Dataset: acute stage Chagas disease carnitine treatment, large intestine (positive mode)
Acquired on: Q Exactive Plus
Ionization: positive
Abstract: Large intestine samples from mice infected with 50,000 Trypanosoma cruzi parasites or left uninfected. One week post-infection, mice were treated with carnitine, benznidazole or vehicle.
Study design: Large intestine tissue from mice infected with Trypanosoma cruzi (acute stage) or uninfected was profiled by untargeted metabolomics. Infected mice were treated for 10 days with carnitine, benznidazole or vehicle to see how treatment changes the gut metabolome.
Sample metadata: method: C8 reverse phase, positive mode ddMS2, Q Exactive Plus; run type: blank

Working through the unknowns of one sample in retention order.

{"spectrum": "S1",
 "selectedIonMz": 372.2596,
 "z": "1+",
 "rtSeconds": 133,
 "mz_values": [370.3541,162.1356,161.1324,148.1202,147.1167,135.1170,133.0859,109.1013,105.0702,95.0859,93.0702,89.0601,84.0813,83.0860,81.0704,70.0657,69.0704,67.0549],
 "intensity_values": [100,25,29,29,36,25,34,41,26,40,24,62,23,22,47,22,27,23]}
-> Low-mass fragments fit 161.1324 C12H17+, 147.1167 C11H15+, 133.0859 C6H13O3+, 109.1013 C8H13+, 95.0859 C7H11+, 89.0601 C4H9O2+, 81.0704 C6H9+, 69.0704 C5H9+.

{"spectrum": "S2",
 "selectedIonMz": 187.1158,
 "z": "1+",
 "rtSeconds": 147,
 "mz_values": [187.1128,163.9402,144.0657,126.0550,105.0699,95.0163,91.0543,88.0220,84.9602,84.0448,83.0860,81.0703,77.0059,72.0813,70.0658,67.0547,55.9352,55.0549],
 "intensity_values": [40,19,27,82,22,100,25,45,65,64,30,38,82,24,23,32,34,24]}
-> Low-mass fragments fit 83.0860 C6H11+, 81.0703 C6H9+, 67.0547 C5H7+, 55.0549 C4H7+.

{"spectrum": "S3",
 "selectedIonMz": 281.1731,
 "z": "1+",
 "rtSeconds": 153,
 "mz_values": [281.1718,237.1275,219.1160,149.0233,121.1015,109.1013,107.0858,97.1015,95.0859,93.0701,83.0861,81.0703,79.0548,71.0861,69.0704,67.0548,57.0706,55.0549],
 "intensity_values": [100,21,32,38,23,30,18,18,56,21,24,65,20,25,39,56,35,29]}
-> Low-mass fragments fit 109.1013 C8H13+, 95.0859 C7H11+, 81.0703 C6H9+, 71.0861 C5H11+, 69.0704 C5H9+, 67.0548 C5H7+, 57.0706 C4H9+, 55.0549 C4H7+.

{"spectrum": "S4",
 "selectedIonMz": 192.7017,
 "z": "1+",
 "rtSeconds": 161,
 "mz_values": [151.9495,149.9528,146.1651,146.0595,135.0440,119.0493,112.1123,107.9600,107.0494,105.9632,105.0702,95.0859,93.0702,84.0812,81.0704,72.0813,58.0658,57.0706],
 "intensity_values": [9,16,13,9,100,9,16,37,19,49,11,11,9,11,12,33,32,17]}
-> No annotation.

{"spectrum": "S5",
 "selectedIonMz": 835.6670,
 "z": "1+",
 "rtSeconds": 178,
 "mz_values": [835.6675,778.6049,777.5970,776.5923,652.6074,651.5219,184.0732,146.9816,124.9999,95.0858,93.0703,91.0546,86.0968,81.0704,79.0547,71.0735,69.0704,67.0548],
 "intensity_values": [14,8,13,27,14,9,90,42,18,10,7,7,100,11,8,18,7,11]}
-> Likely formula C47H93N2O6P ([M+Na]+, ion C47H93N2NaO6P+). Class: Sphingolipids. (p = 0.90)

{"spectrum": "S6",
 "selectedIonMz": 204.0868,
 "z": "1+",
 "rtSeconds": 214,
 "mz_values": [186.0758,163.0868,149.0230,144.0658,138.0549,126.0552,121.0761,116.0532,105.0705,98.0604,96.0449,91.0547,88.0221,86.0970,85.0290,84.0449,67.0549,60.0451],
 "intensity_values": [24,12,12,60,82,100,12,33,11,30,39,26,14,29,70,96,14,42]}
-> Losses from the precursor: H2O to 186.0758, C2H4O2 to 144.0658. Tentatively N-acetylglucosamine, CC(=O)NC1C(O)OC(CO)C(O)C1O (C8H15NO6, [M+H-H2O]+). Class: Organooxygen compounds. (p = 0.55).
Ranked candidates: N-acetylglucosamine, CC(=O)NC1C(O)OC(CO)C(O)C1O as [M+H-H2O]+ 0.55 | N-Acetyl-glucopyranosylamine, CC(=O)NC1OC(CO)C(O)C(O)C1O as [M+H-H2O]+ 0.09 | CC1=NC2C(O1)OC(CO)C(O)C2O as [M+H]+ 0.03 | none of these 0.33

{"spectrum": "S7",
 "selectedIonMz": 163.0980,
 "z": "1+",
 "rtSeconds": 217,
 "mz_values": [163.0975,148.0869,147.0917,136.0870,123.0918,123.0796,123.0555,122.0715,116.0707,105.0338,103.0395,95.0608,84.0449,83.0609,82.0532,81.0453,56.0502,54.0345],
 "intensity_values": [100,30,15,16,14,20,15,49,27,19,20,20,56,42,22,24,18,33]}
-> Losses from the precursor: HCN to 136.0870. Tentative composition C8H11N4+. (p = 0.78)

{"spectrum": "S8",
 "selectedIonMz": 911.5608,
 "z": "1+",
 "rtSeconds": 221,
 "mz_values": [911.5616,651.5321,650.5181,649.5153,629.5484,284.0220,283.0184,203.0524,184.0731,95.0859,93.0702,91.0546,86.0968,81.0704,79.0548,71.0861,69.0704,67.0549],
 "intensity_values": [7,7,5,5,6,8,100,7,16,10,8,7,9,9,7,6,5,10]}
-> Tentative composition C47H85NaO13P+.

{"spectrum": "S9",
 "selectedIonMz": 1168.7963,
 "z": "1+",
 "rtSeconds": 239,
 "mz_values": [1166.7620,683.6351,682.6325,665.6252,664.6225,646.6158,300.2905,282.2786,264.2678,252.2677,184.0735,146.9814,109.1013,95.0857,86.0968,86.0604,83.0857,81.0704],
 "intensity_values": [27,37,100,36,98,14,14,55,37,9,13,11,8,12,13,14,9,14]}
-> Low-mass fragments fit 109.1013 C8H13+, 95.0857 C7H11+, 86.0968 C5H12N+, 86.0604 C4H8NO+, 83.0857 C6H11+, 81.0704 C6H9+.

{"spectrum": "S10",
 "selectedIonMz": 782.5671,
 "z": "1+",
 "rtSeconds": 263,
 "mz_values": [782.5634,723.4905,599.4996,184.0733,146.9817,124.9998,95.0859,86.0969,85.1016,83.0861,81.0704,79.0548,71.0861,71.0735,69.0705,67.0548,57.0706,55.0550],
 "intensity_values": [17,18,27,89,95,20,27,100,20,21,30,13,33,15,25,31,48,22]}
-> Likely formula C42H82NO8P ([M+Na]+, ion C42H82NNaO8P+). Class: Glycerophospholipids. (p = 0.71)

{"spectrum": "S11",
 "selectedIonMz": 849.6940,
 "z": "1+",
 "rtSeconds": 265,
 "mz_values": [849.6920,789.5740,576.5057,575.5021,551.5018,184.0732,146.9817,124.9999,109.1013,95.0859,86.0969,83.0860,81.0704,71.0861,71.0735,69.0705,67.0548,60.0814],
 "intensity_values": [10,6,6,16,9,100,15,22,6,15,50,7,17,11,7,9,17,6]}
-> Low-mass fragments fit 109.1013 C8H13+, 95.0859 C7H11+, 86.0969 C5H12N+, 83.0860 C6H11+, 81.0704 C6H9+, 71.0861 C5H11+, 69.0705 C5H9+, 67.0548 C5H7+.

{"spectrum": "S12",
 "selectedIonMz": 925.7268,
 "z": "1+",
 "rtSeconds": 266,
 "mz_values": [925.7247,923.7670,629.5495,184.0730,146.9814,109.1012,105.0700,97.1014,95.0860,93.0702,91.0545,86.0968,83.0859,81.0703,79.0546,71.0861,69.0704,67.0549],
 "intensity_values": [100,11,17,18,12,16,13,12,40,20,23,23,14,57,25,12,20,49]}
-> Low-mass fragments fit 95.0860 C7H11+, 93.0702 C7H9+, 91.0545 C7H7+, 86.0968 C5H12N+, 81.0703 C6H9+, 79.0546 C6H7+, 69.0704 C5H9+, 67.0549 C5H7+.

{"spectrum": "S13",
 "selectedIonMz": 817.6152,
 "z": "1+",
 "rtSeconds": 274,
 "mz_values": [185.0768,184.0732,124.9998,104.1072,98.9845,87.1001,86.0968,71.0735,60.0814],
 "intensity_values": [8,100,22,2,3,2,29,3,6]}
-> Low-mass fragments fit 86.0968 C5H12N+, 60.0814 C3H10N+.

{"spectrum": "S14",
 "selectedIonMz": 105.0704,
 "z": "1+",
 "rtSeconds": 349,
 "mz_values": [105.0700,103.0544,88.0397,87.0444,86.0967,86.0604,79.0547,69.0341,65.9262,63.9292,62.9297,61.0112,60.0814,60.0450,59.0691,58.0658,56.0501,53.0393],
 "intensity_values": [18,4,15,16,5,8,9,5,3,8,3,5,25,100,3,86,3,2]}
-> Tentative composition C8H9+. Possibly formed in the source. Some main peaks are unassigned, so the spectrum may be mixed.

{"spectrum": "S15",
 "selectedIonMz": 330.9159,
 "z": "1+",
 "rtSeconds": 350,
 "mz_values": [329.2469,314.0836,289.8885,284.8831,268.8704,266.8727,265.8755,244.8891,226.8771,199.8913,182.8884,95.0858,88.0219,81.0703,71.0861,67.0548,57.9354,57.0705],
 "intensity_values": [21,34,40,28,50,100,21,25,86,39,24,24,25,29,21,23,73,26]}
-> Likely inorganic or metal-containing ion. (p = 0.80)

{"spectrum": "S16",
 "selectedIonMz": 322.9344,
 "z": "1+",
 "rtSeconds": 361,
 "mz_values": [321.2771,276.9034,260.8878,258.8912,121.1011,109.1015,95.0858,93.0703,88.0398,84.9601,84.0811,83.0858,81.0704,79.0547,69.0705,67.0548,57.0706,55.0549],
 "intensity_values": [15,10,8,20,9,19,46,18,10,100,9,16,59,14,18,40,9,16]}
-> Low-mass fragments fit 109.1015 C8H13+, 95.0858 C7H11+, 93.0703 C7H9+, 83.0858 C6H11+, 81.0704 C6H9+, 69.0705 C5H9+, 67.0548 C5H7+, 55.0549 C4H7+.

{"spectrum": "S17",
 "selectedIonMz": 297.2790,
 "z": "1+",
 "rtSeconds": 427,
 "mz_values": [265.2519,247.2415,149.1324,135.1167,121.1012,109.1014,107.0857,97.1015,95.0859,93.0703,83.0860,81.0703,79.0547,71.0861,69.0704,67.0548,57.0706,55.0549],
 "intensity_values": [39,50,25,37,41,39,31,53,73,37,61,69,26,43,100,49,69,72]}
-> Tentatively the lipid FA 18:1 methyl ester (C19H36O2, [M+H]+). (p = 0.64)
